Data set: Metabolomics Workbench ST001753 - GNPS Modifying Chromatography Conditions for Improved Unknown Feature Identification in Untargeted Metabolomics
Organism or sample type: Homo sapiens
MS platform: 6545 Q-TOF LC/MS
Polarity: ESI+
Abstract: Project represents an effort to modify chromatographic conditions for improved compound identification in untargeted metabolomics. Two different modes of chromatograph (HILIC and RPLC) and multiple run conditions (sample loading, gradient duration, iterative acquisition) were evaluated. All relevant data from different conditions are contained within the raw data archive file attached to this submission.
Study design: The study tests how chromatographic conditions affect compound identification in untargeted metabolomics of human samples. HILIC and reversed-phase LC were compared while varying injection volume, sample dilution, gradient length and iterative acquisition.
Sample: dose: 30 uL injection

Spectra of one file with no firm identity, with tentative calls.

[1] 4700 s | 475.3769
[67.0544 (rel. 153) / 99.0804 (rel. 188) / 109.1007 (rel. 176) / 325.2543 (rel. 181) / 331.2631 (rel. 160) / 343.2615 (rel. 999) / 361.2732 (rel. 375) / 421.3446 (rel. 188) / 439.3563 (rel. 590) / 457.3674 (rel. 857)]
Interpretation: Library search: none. Formula: undetermined. By mass alone: 109.1007 C8H13+, 99.0804 C6H11O+, 67.0544 C5H7+.

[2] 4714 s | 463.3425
[57.0705 (rel. 37) <C4H9+> / 69.0710 (rel. 41) / 109.1009 (rel. 45) <C8H13+> / 163.1477 (rel. 38) <C12H19+> / 183.0991 (rel. 377) <C8H16NaO3+> / 211.1315 (rel. 156) / 239.1632 (rel. 66) <C14H23O3+> / 303.2271 (rel. 62) / 427.3508 (rel. 53) / 463.3380 (rel. 999) <precursor>]
Interpretation: C26H48NaO5+; most likely C26H48O5 as [M+Na]+. No structure assigned. Another ion of the same compound would help confirm this.

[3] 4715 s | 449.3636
[81.0699 (rel. 296) <C6H9+> / 95.0857 (rel. 297) <C7H11+> / 277.2149 (rel. 159) <C18H29O2+> / 279.2331 (rel. 170) / 301.2499 (rel. 164) / 389.3408 (rel. 422) <C26H45O2+ loss of C2H4O2> / 403.3551 (rel. 503) / 413.3400 (rel. 658) <C28H45O2+ loss of 2 H2O> / 431.3509 (rel. 999) <C28H47O3+ loss of H2O> / 449.3616 (rel. 374) <precursor>]
Interpretation: Tentative composition C28H49O4+.

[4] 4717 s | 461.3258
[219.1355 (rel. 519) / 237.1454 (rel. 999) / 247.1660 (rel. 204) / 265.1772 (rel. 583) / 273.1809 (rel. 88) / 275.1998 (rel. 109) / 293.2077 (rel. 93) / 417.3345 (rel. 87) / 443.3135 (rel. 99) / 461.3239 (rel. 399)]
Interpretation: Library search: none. Formula: undetermined.

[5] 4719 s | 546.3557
[86.0965 (rel. 122) <C5H12N+> / 104.1068 (rel. 999) <C5H14NO+> / 146.9803 (rel. 77) / 184.0727 (rel. 44) / 487.2790 (rel. 807) <C23H45NaO7P+ loss of C3H9N> / 488.2809 (rel. 59) / 546.3519 (rel. 581) <precursor>]
Interpretation: C26H54NNaO7P+; most likely C26H54NO7P as [M+Na]+. No structure assigned. Class: Glycerophospholipids.

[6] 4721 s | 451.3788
[81.0696 (rel. 217) <C6H9+> / 97.1005 (rel. 176) <C7H13+> / 109.1019 (rel. 134) <C8H13+> / 133.1001 (rel. 146) <C10H13+> / 163.1094 (rel. 168) / 391.3567 (rel. 148) <C26H47O2+ loss of C2H4O2> / 397.3466 (rel. 171) <C28H45O+ loss of 3 H2O> / 405.3691 (rel. 538) / 415.3559 (rel. 999) <C28H47O2+ loss of 2 H2O> / 433.3660 (rel. 239) <C28H49O3+ loss of H2O>]
Interpretation: Tentative composition C28H51O4+.
Chance of each structure for C28H50O4 [M+H]+: 15% ergosta-3beta,5alpha,6beta,25-tetrol, CC(CCC(C)C(C)(C)O)C1CCC2C3CC(O)C4(O)CC(O)CCC4(C)C3CCC12C; 6% CC(C)C(C)CCC(C)C1CCC2C3CC(O)C4(O)CC(O)CCC4(C)C3CCC12CO; 5% CC(C)C(C)CCC(C)C1CCC2C3C(O)C(O)C4(O)CC(O)CCC4(C)C3CCC12C; 5% CC(C)C(C)CCC(C)C1CCC2C3CC(O)C4(O)CC(O)CC(O)C4(C)C3CCC12C; 4% CC(C)C(C)CCC(C)C1CCC2C3CC(O)C4(O)CC(O)CCC4(C)C3C(O)CC12C; 65% none of these

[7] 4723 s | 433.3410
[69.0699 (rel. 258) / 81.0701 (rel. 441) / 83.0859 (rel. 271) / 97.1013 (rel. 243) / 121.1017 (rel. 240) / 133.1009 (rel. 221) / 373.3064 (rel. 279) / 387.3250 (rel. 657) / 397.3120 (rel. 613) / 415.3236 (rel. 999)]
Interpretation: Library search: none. Formula: undetermined. By mass alone: 133.1009 C10H13+, 97.1013 C7H13+, 83.0859 C6H11+, 81.0701 C6H9+, 69.0699 C5H9+.

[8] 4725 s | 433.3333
[57.0701 (rel. 249) <C4H9+> / 69.0693 (rel. 200) <C5H9+> / 83.0858 (rel. 233) <C6H11+> / 95.0855 (rel. 242) <C7H11+> / 97.1008 (rel. 212) <C7H13+> / 373.3116 (rel. 204) / 397.3103 (rel. 496) <C27H41O2+ loss of 2 H2O> / 415.3211 (rel. 553) <C27H43O3+ loss of H2O> / 415.3542 (rel. 457) / 433.3306 (rel. 999) <precursor>]
Interpretation: Tentative composition C27H45O4+.
Chance of each structure for C27H44O4 [M+H]+: 5% 2,22-dideoxyecdysone, CC(CCCC(C)(C)O)C1CCC2(O)C3=CC(=O)C4CC(O)CCC4(C)C3CCC12C; 4% CC(C)CCCC(C)C1CCC2(O)C3=CC(=O)C4(O)CC(O)CCC4(C)C3CCC12C; 4% CC(C)CCCC(C)C1CCC2(O)C3=CC(=O)C4CC(O)C(O)CC4(C)C3CCC12C; 4% 3beta,5alpha,9alpha-trihydroxycholest-7-en-6-one, CC(C)CCCC(C)C1CCC2C3=CC(=O)C4(O)CC(O)CCC4(C)C3(O)CCC21C; 83% none of these

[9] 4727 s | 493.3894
[57.0703 (rel. 292) <C4H9+> / 81.0696 (rel. 229) <C6H9+> / 83.0854 (rel. 286) <C6H11+> / 95.0851 (rel. 384) <C7H11+> / 319.2612 (rel. 232) / 359.2927 (rel. 198) / 429.3699 (rel. 343) / 439.3553 (rel. 618) <C30H47O2+ loss of 3 H2O> / 457.3672 (rel. 999) <C30H49O3+ loss of 2 H2O> / 475.3758 (rel. 594)]
Interpretation: Tentative composition C30H53O5+.

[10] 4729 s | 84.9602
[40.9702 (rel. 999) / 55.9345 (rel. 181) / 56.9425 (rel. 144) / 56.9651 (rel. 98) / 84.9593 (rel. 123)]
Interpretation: Likely inorganic or metal-containing ion.

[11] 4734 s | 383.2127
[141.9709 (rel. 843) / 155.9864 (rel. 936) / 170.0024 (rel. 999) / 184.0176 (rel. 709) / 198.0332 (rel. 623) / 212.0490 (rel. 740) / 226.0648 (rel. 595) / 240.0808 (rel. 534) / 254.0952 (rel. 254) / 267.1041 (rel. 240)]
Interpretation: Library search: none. Ranked ion formulas (unconfirmed): C18H31N4O3S+ (100% of fragment height).

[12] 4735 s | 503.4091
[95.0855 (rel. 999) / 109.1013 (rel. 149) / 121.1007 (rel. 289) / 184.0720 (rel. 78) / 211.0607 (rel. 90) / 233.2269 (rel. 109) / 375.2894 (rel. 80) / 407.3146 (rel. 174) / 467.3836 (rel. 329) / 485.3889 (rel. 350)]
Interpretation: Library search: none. Formula: undetermined. By mass alone: 121.1007 C9H13+, 109.1013 C8H13+, 95.0855 C7H11+.

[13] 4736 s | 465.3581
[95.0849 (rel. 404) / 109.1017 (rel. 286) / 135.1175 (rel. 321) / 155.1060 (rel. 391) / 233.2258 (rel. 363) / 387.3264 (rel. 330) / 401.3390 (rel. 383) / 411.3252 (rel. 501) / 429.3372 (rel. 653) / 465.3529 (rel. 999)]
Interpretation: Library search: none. Ranked ion formulas (unconfirmed): C28H49O5+ (49% of fragment height). Top candidate: [M+H]+ of C28H48O5. Under C28H49O5+: assigned ions: 429.3372 C28H45O3+, 411.3252 C28H43O2+, 387.3264 C26H43O2+, 233.2258 C17H29+, 155.1060 C9H15O2+, 135.1175 C10H15+, 109.1017 C8H13+, 95.0849 C7H11+. Losses from the precursor: 3 H2O to 411.3252.

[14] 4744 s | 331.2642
[67.0545 (rel. 394) <C5H7+> / 81.0698 (rel. 547) <C6H9+> / 95.0852 (rel. 499) <C7H11+> / 109.1008 (rel. 409) <C8H13+> / 119.0853 (rel. 365) <C9H11+> / 121.1010 (rel. 348) <C9H13+> / 133.1010 (rel. 382) <C10H13+> / 147.1160 (rel. 364) <C11H15+> / 161.1321 (rel. 403) <C12H17+> / 331.2629 (rel. 999) <precursor>]
Interpretation: Tentatively the lipid FA 22:4;O (C22H36O3, [M+H-H2O]+).

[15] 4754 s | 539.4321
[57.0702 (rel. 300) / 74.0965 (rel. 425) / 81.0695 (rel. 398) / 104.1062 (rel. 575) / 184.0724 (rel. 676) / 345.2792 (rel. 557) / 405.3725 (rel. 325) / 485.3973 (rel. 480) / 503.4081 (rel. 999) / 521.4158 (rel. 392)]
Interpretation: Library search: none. Formula: undetermined. Losses from the precursor: 2 H2O to 503.4081, 3 H2O to 485.3973. By mass alone: 81.0695 C6H9+, 74.0965 C4H12N+, 57.0702 C4H9+.
